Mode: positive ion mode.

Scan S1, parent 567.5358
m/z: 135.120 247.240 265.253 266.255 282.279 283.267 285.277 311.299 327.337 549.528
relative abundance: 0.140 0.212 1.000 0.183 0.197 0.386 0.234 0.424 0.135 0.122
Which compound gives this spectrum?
Ion formula probably C36H71O4+. Retention time: 9.4 min.

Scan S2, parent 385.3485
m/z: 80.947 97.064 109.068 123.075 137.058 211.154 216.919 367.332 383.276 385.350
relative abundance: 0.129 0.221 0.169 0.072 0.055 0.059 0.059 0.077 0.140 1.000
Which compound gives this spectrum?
Ion formula C27H45O+; adduct and structure open. This scan alone may not settle the call. Retention time: 9.2 min.

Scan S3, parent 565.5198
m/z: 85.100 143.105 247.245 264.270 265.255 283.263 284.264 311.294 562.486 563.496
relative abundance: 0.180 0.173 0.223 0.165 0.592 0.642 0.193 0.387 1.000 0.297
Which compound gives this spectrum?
Ion formula C36H69O4+; adduct and structure open. Much of the strong signal is not assigned to this ion. Retention time: 9.4 min.

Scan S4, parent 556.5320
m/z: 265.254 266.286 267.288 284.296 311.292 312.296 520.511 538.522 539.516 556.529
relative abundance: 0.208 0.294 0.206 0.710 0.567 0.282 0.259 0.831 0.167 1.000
label: [C18H33O+] [C18H36N+] - [C18H38NO+] [C20H39O2+] - [C34H66NO2+] [C34H68NO3+] - [C34H70NO4+ (precursor)]
What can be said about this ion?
Tentatively the lipid Cer 34:0;O3 (C34H69NO4, [M+H]+). Confidence 0.59. Retention time: 9.3 min.

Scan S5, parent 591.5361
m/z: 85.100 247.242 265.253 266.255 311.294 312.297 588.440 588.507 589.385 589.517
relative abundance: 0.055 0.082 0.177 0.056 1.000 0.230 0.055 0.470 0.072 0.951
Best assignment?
Ion formula C38H71O4+; adduct and structure open. Retention time: 9.4 min.

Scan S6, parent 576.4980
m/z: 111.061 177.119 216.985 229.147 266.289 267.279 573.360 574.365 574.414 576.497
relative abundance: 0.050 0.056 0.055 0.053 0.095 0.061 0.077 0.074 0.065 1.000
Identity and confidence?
Ion formula C34H67NNaO4+; adduct and structure open. Another ion of the same compound would help confirm this. Retention time: 9.4 min.

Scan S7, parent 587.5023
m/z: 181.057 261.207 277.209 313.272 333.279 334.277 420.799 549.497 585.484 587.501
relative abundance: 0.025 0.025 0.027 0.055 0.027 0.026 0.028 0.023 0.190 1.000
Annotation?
Ion formula probably C36H68NaO4+. This scan alone may not settle the call. Retention time: 9.2 min.

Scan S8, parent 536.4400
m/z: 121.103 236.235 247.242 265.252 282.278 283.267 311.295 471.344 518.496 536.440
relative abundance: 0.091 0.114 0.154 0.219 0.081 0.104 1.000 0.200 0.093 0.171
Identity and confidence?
Low-mass fragments fit 121.103 C9H13+. Retention time: 9.3 min.

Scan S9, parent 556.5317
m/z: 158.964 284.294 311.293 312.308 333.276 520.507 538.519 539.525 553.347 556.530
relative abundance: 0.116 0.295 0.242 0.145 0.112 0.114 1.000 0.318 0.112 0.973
label: - [C18H38NO+] [C20H39O2+] - - [C34H66NO2+] [C34H68NO3+] - - [C34H70NO4+ (precursor)]
What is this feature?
Ion formula probably C34H70NO4+. Confidence 0.79. Retention time: 9.3 min.

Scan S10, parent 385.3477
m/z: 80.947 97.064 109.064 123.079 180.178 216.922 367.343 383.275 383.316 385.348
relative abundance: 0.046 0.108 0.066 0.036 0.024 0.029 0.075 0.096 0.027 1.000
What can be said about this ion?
Ion formula probably C27H45O+. Retention time: 9.2 min.

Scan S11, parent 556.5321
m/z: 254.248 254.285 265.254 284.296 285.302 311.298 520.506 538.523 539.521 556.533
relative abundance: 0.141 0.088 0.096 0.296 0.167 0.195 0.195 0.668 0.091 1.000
label: [C16H32NO+] [C17H36N+] [C18H33O+] [C18H38NO+] - [C20H39O2+] [C34H66NO2+] [C34H68NO3+] - [C34H70NO4+ (precursor)]
Which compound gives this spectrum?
Ion formula C34H70NO4+; adduct and structure open. Confidence 0.97. Retention time: 9.2 min.

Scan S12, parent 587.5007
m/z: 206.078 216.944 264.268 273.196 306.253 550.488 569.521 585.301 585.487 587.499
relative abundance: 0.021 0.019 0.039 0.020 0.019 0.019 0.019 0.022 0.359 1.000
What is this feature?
Ion formula probably C36H68NaO4+. This scan alone may not settle the call. Retention time: 9.3 min.

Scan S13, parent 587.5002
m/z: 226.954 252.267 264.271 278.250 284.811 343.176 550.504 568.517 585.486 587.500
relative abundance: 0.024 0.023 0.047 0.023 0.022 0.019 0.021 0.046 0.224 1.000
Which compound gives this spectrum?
Ion formula probably C36H68NaO4+. This scan alone may not settle the call. Retention time: 9.2 min.

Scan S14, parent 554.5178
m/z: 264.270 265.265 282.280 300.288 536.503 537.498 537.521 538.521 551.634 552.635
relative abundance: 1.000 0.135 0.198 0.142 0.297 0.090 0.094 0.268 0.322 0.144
label: [C18H34N+] - [C18H36NO+] [C18H38NO2+] [C34H66NO3+] - - - - -
Annotation?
Probably Cer 34:1;O3, C34H67NO4, as [M+H]+. Confidence 0.76. Retention time: 9.4 min.

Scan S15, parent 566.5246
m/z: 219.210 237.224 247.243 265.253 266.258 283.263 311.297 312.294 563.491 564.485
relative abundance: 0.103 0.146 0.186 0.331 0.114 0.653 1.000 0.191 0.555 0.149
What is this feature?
Ion formula probably C36H69O4+. The selected precursor is its M+1 isotope peak. Confidence 0.74. Retention time: 9.3 min.

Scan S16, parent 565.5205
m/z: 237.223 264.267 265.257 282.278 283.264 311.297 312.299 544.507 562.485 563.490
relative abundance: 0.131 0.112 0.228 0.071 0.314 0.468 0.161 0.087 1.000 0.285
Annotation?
Ion formula C36H69O4+; adduct and structure open. Much of the strong signal is not assigned to this ion. Retention time: 9.4 min.

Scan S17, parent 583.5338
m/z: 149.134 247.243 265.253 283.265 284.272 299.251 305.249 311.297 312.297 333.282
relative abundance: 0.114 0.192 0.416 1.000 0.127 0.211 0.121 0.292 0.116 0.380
label: [C11H17+] [C18H31+] [C18H33O+] [C18H35O2+] - - [C20H33O2+] [C20H39O2+] - -
What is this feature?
Ion formula probably C36H71O5+. Confidence 0.52. Retention time: 9.3 min.
Candidates for C36H70O5 [M+H]+, with the chance of each: 12-(7-hydroxyoctadecanoyloxy)octadecanoic acid, CCCCCCCCCCCC(O)CCCCCC(=O)OC(CCCCCC)CCCCCCCCCCC(=O)O 10%; 12-(12-hydroxyoctadecanoyloxy)octadecanoic acid, CCCCCCC(O)CCCCCCCCCCC(=O)OC(CCCCCC)CCCCCCCCCCC(=O)O 6%; not listed 84%

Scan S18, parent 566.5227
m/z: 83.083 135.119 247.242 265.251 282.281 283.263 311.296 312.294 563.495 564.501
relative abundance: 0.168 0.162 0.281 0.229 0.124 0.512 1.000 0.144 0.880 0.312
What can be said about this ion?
No annotation. Retention time: 9.3 min.

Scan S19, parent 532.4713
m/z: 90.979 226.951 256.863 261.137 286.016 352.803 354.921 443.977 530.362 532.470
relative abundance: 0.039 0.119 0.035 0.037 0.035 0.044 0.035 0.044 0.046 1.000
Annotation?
Ion formula C32H63NNaO3+; adduct and structure open. Another ion of the same compound would help confirm this. Retention time: 9.2 min.

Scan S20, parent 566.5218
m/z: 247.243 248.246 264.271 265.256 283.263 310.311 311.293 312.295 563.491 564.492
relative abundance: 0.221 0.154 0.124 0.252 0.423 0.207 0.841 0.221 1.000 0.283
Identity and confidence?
Not annotated. Retention time: 9.3 min.

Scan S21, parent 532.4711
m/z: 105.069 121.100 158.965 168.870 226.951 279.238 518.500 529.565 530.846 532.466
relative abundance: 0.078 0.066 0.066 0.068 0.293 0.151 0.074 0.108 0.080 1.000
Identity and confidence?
Ion formula C32H63NNaO3+; adduct and structure open. Another ion of the same compound would help confirm this. Retention time: 9.2 min.

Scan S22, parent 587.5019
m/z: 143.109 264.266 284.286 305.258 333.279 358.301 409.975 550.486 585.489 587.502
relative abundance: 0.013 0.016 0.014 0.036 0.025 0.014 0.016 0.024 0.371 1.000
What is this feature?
Ion formula probably C36H68NaO4+. This scan alone may not settle the call. Retention time: 9.3 min.

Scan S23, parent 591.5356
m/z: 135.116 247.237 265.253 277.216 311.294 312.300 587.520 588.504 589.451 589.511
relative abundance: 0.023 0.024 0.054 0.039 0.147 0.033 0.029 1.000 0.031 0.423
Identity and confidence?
Ion formula C38H71O4+; adduct and structure open. This scan alone may not settle the call. Much of the strong signal is not assigned to this ion. Retention time: 9.4 min.

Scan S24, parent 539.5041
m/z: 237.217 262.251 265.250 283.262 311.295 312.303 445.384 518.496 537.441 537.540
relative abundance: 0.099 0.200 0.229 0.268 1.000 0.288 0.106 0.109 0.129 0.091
label: - - [C18H33O+] [C18H35O2+] [C20H39O2+] - - - - -
Which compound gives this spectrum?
Ion formula probably C34H67O4+. Confidence 0.80. Retention time: 9.2 min.

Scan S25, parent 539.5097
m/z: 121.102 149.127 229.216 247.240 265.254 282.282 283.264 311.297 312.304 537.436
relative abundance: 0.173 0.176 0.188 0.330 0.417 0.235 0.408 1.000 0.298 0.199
label: [C9H13+] - [C14H29O2+] [C18H31+] [C18H33O+] - [C18H35O2+] [C20H39O2+] - -
What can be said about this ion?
Ion formula probably C34H67O4+. This scan alone may not settle the call. Confidence 0.71. Retention time: 9.2 min.

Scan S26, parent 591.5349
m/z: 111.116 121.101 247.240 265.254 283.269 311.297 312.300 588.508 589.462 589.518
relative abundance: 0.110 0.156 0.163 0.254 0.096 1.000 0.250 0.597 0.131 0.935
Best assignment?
Ion formula C38H71O4+; adduct and structure open. Retention time: 9.4 min.

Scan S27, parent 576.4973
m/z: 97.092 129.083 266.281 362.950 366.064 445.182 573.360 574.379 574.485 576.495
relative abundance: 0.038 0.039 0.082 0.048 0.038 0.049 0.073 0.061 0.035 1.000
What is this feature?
Ion formula C34H67NNaO4+; adduct and structure open. Another ion of the same compound would help confirm this. Retention time: 9.4 min.

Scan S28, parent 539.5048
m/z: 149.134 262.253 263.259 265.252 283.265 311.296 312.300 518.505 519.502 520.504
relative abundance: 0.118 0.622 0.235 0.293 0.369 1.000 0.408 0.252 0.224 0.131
label: [C11H17+] - - [C18H33O+] [C18H35O2+] [C20H39O2+] - - - -
What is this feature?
Ion formula probably C34H67O4+. Confidence 0.73. Retention time: 9.2 min.

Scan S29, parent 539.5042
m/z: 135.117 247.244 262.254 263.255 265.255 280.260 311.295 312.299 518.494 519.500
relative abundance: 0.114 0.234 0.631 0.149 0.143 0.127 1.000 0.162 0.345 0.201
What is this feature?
Ion formula probably C34H67O4+. Retention time: 9.3 min.

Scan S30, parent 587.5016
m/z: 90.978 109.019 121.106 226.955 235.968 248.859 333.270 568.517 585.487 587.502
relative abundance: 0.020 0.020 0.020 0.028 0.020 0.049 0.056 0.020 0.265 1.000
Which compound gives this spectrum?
Ion formula probably C36H68NaO4+. This scan alone may not settle the call. Retention time: 9.2 min.

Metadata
Species: Homo sapiens
MS platform: impact
Preparation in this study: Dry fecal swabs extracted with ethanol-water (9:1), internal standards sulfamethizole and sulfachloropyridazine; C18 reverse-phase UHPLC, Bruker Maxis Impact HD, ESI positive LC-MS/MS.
Sample: extract: ethanol-water (9:1); clinical group: healthy; method: C18 reverse phase, ESI positive, Maxis Impact HD; material: feces; time: day 12
Project: Malawi Legume Study
